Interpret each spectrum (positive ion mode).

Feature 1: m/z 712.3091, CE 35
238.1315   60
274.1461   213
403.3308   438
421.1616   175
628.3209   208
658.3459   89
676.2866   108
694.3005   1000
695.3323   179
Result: Losses from the precursor: H2O to 694.3005, 2 H2O to 676.2866. Observed at 4183 s.

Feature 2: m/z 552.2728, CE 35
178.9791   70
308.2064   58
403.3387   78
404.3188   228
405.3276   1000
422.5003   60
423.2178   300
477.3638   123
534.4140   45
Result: Ranked ion formulas (unconfirmed): C23H48NNaO8PS+ (score 0.12, explains 68%). Observed at 4187 s.

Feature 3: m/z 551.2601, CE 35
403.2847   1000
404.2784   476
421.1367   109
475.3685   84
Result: Ranked ion formulas (unconfirmed): C27H39N2O10+ (score 0.21, explains 70%). Observed at 4226 s.

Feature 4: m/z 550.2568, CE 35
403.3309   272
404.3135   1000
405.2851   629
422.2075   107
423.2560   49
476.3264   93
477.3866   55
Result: Ranked ion formulas (unconfirmed): C23H46NNaO8PS+ (score 0.14, explains 72%). Observed at 4240 s.

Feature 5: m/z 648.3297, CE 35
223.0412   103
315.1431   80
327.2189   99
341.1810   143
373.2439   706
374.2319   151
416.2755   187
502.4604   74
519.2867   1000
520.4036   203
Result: Losses from the precursor: C5H7NO3 to 519.2867. Observed at 4247 s.

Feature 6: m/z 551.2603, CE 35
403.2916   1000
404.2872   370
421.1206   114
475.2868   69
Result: Ranked ion formulas (unconfirmed): C23H45N4O5P2S+ (score 0.24, explains 79%). Observed at 4248 s.

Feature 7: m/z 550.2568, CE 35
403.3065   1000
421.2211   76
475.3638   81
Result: Ranked ion formulas (unconfirmed): C28H41NO8P+ (score 0.30, explains 80%). Observed at 4251 s.

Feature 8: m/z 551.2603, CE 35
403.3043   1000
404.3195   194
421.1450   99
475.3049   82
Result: Ranked ion formulas (unconfirmed): C23H45N4O5P2S+ (score 0.21, explains 74%). Observed at 4259 s.

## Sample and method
Listed for the study as a whole: Petroselinum crispum, blank sample
MS platform: LTQ-FT (Thermo Fisher Scientific)
This injection: organism: Petroselinum crispum; cultivar: Paramount; treatment: cultivation shelf grown
Title: LC-MS analysis of parsley
